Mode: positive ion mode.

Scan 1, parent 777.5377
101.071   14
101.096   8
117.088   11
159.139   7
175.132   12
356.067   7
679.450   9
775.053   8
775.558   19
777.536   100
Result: Not annotated. Retention 556 s.

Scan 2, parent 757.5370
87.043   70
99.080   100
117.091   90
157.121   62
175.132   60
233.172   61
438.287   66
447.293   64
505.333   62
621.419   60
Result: Small ions: 117.091 C6H13O2+, 87.043 C4H7O2+. Retention 558 s.

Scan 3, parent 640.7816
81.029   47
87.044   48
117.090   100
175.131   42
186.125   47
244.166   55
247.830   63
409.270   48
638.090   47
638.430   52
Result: Small ions: 117.090 C6H13O2+, 87.044 C4H7O2+. Retention 586 s.

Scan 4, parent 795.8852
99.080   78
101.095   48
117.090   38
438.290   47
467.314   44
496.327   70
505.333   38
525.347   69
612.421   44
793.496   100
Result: Small ions: 117.090 C6H13O2+, 99.080 C6H11O+. Retention 638 s.

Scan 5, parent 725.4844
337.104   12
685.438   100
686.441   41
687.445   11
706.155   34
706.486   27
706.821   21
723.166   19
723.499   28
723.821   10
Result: Not annotated. Retention 641 s.

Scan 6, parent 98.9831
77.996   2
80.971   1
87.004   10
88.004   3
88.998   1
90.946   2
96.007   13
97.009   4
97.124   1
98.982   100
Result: Neutral losses: H2O to 80.971. Retention 669 s.

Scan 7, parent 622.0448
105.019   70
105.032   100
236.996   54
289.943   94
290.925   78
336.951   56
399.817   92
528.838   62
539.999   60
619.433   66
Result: Reads as inorganic or metal-containing ion. (p = 0.65). Retention 695 s.

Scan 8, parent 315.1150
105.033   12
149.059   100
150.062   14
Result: Formula candidates: C17H19N2O2S+ (score 0.16, explains 75%). Retention 711 s.

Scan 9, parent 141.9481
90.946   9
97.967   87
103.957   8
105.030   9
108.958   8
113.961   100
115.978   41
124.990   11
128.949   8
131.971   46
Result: Reads as inorganic or metal-containing ion. (p = 0.80). Retention 780 s.

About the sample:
Organism: Homo sapiens
Acquired on: maXis
Preparation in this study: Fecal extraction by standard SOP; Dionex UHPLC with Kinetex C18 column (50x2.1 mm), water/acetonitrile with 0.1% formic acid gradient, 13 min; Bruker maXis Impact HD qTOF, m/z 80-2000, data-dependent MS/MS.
Material: feces
Project: Danone fermentation study
